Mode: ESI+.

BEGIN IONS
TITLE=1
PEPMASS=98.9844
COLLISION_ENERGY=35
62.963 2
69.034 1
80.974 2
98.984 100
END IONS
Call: Reads as inorganic or metal-containing ion. Confidence 0.80. RT 74 s.

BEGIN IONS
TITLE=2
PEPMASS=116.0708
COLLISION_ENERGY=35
70.065 100 C4H8N+ pyrrolinium (proline/pyrrolidine immonium)
116.071 12 precursor
END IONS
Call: [M+H]+ of C5H9NO2: Proline, O=C(O)C1CCCN1. Class: Carboxylic acids and derivatives. A better scan would help confirm this. Confidence 0.90. RT 75 s.
Candidates for C5H9NO2 [M+H]+, with the chance of each: 0.90 Proline, O=C(O)C1CCCN1 | 0.10 other

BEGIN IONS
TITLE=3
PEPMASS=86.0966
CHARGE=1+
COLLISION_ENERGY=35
57.057 1
58.065 1 C3H8N+ (C2H4 lost)
69.070 4 C5H9+ (NH3 lost)
86.096 100 precursor
END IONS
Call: Ion C5H12N+, likely [M+H]+ of C5H11N; structure open. Confidence 0.81. RT 76 s.

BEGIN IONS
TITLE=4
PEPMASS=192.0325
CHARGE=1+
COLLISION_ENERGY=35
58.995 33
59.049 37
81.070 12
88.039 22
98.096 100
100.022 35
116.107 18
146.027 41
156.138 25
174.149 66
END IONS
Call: Ion formula C6H10NO4S+; adduct and structure open. A better scan would help confirm this. The spectrum may be mixed. RT 76 s.

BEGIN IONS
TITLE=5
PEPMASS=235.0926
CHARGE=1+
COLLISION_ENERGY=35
56.050 62 C3H6N+ (C5H9NO6 lost)
74.060 9 C3H8NO+ (C5H7NO5 lost)
86.060 13 C4H8NO+ (C4H7NO5 lost)
88.040 5 C3H6NO2+ (C5H9NO4 lost)
102.055 100 C4H8NO2+ (*CCNCC(=O)O)
114.055 7 C5H8NO2+ (C3H7NO4 lost)
132.066 32 C5H10NO3+ (C3H5NO3 lost)
160.061 25 C6H10NO4+ (*CCN(CC(=O)O)CC(=O)O)
189.087 12 C7H13N2O4+ (CH2O2 lost)
235.093 11 precursor
END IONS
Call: [M+H]+ of C8H14N2O6, probably Ethylenediaminetriacetic acid, O=C(O)CNCCN(CC(=O)O)CC(=O)O. Confidence 0.71. RT 77 s.
Candidates for C8H14N2O6 [M+H]+, with the chance of each: 0.71 Ethylenediaminetriacetic acid, O=C(O)CNCCN(CC(=O)O)CC(=O)O | 0.29 other

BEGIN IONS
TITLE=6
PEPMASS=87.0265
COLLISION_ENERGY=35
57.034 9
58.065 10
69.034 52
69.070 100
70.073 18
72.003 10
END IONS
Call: Unassigned. The spectrum may be mixed. RT 77 s.

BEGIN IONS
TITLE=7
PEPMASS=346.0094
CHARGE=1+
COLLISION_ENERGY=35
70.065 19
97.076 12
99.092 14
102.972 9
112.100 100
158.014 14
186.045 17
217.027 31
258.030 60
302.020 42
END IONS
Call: Probably not a sample metabolite as such: iron adduct ion, FeC10H14N2O8+. A better scan would help confirm this. Confidence 0.81. RT 84 s.

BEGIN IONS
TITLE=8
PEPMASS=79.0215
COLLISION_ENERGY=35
61.011 16 C2H5S+ (H2O lost)
62.019 6
62.990 4
63.998 100
79.021 85 precursor
END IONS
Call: [M+H]+ of C2H6OS: Dimethyl sulfoxide, C[S+](C)[O-]. Confidence 0.90. RT 88 s.
Candidates for C2H6OS [M+H]+, with the chance of each: 0.90 Dimethyl sulfoxide, C[S+](C)[O-] | 0.10 other

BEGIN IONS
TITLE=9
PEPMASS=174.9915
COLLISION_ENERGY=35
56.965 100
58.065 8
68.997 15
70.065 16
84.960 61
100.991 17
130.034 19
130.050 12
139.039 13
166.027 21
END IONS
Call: Probably not a sample metabolite as such: calcium adduct ion, CaC4H7O5+. A better scan would help confirm this. Confidence 0.91. RT 91 s.

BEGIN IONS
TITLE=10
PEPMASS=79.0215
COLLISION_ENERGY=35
61.011 16 C2H5S+ (H2O lost)
62.019 6
62.990 4
63.998 100
79.021 84 precursor
END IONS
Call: [M+H]+ of C2H6OS: Dimethyl sulfoxide, C[S+](C)[O-]. Confidence 0.90. RT 92 s.
Candidates for C2H6OS [M+H]+, with the chance of each: 0.90 Dimethyl sulfoxide, C[S+](C)[O-] | 0.10 other

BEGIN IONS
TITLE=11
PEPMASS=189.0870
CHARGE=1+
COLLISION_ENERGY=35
56.050 78 C3H6N+ (C4H7NO4 lost)
58.065 9 C3H8N+ (C4H5NO4 lost)
70.065 6 C4H8N+ (C3H5NO4 lost)
74.060 8 C3H8NO+ (C4H5NO3 lost)
102.055 100 C4H8NO2+ (C3H5NO2 lost)
114.055 4
130.074 3
132.066 3
143.081 4 C6H11N2O2+ (CH2O2 lost)
189.087 8 precursor
END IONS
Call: [M+H]+ of C7H12N2O4; best candidate, uncertain: 2-[3-(carboxymethyl)imidazolidin-1-yl]acetic acid, O=C(O)CN1CCN(CC(=O)O)C1. Confidence 0.62. RT 95 s.
Candidates for C7H12N2O4 [M+H]+, with the chance of each: 0.62 2-[3-(carboxymethyl)imidazolidin-1-yl]acetic acid, O=C(O)CN1CCN(CC(=O)O)C1 | 0.38 other

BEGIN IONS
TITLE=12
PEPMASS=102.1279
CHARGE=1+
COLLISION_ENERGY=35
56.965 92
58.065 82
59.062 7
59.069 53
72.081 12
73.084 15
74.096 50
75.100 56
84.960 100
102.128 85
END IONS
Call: Ion formula C6H16N+; adduct and structure open. May be an in-source fragment. Much of the strong signal is not assigned to this ion. RT 95 s.

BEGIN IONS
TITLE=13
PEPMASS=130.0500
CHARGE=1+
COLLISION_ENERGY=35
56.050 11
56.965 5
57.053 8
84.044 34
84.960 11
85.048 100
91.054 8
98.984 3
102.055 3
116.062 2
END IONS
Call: Ion formula C5H8NO3+; adduct and structure open. Much of the strong signal is not assigned to this ion. RT 96 s.

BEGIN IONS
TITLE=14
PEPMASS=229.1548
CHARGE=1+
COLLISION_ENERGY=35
58.065 12 C3H8N+ (C8H13NO3 lost)
60.081 14 C3H10N+ (C8H11NO3 lost)
68.050 3
70.065 84 C4H8N+ (C7H13NO3 lost)
96.081 5 C6H10N+ (C5H11NO3 lost)
114.055 9 C5H8NO2+ (C6H13NO lost)
114.091 4 C6H12NO+ (C5H9NO2 lost)
124.076 6 C7H10NO+ (C4H11NO2 lost)
142.086 62 C7H12NO2+ (C4H9NO lost)
229.155 100 precursor
END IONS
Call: [M]+ of C11H21N2O3; best candidate, uncertain: Tmap, CC(C(=O)N1CCCC1C(=O)[O-])[N+](C)(C)C. Confidence 0.70. RT 97 s.
Candidates for C11H20N2O3 [M]+, with the chance of each: 0.70 Tmap, CC(C(=O)N1CCCC1C(=O)[O-])[N+](C)(C)C | 0.30 other

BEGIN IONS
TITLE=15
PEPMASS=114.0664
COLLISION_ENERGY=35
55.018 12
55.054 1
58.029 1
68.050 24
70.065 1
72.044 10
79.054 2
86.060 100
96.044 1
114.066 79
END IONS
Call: Ion C4H8N3O+, likely [M+H]+ of C4H7N3O; structure open. RT 100 s.

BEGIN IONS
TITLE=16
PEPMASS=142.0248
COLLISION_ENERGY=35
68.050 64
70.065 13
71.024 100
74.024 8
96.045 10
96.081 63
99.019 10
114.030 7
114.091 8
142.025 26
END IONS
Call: Ion C4H4N3O3+, likely [M+H]+ of C4H3N3O3; structure open. RT 104 s.

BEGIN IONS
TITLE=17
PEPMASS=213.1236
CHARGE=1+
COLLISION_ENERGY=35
70.065 100 C4H8N+ (C6H9NO3 lost)
116.071 15 C5H10NO2+ (C5H7NO lost)
213.123 8 precursor
END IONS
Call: [M+H]+ of C10H16N2O3; a weak lead is Pro-Pro, O=C(O)C1CCCN1C(=O)C1CCCN1 or something close to it. Confidence 0.51. RT 105 s.
Candidates for C10H16N2O3 [M+H]+, with the chance of each: 0.39 Pro-Pro, O=C(O)C1CCCN1C(=O)C1CCCN1 | 0.61 other

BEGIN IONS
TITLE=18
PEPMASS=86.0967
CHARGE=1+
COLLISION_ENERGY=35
56.050 87 C3H6N+ (C2H6 lost)
57.053 37
57.057 97
58.061 42
58.065 15 C3H8N+ (C2H4 lost)
59.069 7
69.070 100 C5H9+ (NH3 lost)
70.073 95
71.069 5
86.096 99 precursor
END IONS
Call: Best ion formula, uncertain: C5H12N+. Confidence 0.51. RT 106 s.

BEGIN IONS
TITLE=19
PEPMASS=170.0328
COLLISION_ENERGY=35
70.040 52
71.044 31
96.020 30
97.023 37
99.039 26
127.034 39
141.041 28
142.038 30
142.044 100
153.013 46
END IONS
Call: By mass alone: 96.020 C3H2N3O+, 70.040 C2H4N3+. The spectrum may be mixed. RT 108 s.

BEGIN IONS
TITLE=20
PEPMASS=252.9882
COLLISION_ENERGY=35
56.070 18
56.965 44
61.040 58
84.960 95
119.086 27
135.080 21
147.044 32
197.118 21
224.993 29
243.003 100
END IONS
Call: Neutral losses: CO to 224.993. RT 108 s.

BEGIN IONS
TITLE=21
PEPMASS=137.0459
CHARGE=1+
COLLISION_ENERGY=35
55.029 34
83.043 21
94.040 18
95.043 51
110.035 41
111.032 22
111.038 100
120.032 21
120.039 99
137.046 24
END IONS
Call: Ion formula C5H5N4O+; adduct and structure open. Much of the strong signal is not assigned to this ion. RT 110 s.

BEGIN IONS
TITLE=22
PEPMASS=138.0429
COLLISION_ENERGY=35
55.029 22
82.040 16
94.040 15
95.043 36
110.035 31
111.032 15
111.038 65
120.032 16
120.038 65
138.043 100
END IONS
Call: By mass alone: 110.035 C4H4N3O+, 94.040 C4H4N3+, 82.040 C3H4N3+, 55.029 C2H3N2+. The spectrum may be mixed. RT 110 s.

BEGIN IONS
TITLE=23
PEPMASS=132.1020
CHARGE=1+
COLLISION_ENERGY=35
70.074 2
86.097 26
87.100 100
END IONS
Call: Ion formula C6H14NO2+; adduct and structure open. Much of the strong signal is not assigned to this ion. RT 112 s.

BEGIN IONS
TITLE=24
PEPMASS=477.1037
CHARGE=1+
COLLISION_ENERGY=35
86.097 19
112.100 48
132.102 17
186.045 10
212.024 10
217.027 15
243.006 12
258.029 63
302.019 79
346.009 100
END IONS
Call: By mass alone: 132.102 C6H14NO2+, 86.097 C5H12N+. Candidate ion formulas, none certain: C14H27N2O12P2+ 0.20. RT 113 s.

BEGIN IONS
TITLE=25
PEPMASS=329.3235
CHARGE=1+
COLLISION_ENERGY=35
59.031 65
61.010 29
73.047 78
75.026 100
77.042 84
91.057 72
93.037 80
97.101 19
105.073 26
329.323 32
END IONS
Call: By mass alone: 97.101 C7H13+. RT 114 s.

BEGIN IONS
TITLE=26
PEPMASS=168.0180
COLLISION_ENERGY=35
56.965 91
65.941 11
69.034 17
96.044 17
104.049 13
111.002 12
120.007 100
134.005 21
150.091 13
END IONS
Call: Unknown. RT 118 s.

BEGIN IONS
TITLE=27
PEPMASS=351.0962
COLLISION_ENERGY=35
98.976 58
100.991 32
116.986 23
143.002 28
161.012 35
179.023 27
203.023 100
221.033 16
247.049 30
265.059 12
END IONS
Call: Probably not a sample metabolite as such: calcium adduct ion, CaC12H23O9+. Confidence 0.80. RT 119 s.

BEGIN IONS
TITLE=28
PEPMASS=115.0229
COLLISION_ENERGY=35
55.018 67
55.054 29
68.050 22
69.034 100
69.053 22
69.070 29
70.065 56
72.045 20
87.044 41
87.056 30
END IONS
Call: By mass alone: 69.034 C4H5O+, 55.054 C4H7+, 55.018 C3H3O+. RT 119 s.

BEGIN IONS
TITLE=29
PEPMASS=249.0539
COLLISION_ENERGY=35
70.065 12 C4H8N+ (C4H5NO5S lost)
85.028 26 C4H5O2+ (C4H8N2O3S lost)
86.032 10
100.022 35 C4H6NS+ (C4H7NO5 lost)
116.017 15 C4H6NOS+ (C4H7NO4 lost)
116.071 100 C5H10NO2+ (C3H3NO3S lost)
132.066 16 C5H10NO3+ (C3H3NO2S lost)
146.027 11 C5H8NO2S+ (C3H5NO3 lost)
160.060 13 C6H10NO4+ (C2H3NOS lost)
203.049 33 C7H11N2O3S+ (CH2O2 lost)
END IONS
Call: Best ion formula, uncertain: C8H13N2O5S+. Class: Carboxylic acids and derivatives. Confidence 0.69. The spectrum may be mixed. RT 119 s.

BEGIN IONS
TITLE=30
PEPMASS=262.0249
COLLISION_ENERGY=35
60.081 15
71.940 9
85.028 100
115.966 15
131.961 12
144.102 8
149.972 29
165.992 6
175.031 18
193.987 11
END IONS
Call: By mass alone: 60.081 C3H10N+. The spectrum may be mixed. RT 119 s.

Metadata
Acquired on: Thermo Orbitrap ID-X tribrid
Study design: Plasma metabolomics of adult COVID-19 patients to find metabolite changes linked to disease severity (non-severe outpatients versus severe hospitalized patients).
Sample metadata: run type: pooled QC; material: Blood (plasma); chromatography: Reversed phase; Thermo Accucore C18 (100 2.1mm, 2.6um)
Project: Metabolomics of COVID patients
